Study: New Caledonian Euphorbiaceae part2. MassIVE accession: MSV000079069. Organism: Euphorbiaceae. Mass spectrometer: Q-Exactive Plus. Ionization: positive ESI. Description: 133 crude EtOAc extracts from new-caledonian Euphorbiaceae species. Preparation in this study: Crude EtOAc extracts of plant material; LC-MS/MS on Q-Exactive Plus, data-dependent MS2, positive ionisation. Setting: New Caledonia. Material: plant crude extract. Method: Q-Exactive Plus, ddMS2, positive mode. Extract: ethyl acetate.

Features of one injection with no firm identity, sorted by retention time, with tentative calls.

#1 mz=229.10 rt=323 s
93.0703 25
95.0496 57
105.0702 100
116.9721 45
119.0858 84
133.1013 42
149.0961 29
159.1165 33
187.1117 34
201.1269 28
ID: Low-mass fragments fit 149.0961 C10H13O+, 133.1013 C10H13+, 119.0858 C9H11+, 105.0702 C8H9+, 95.0496 C6H7O+, 93.0703 C7H9+.

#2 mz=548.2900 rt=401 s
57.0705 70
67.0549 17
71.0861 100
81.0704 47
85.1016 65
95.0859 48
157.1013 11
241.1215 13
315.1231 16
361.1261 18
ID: Low-mass fragments fit 157.1013 C12H13+, 95.0859 C7H11+, 85.1016 C6H13+, 81.0704 C6H9+, 71.0861 C5H11+.

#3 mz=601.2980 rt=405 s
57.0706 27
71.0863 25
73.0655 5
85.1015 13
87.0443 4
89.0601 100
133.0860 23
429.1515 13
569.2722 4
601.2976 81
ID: Low-mass fragments fit 133.0860 C6H13O3+, 89.0601 C4H9O2+, 85.1015 C6H13+. Commonly read as 133.0860 (polyethylene glycol unit), 89.0601 (polyethylene glycol unit), though other structures fit.
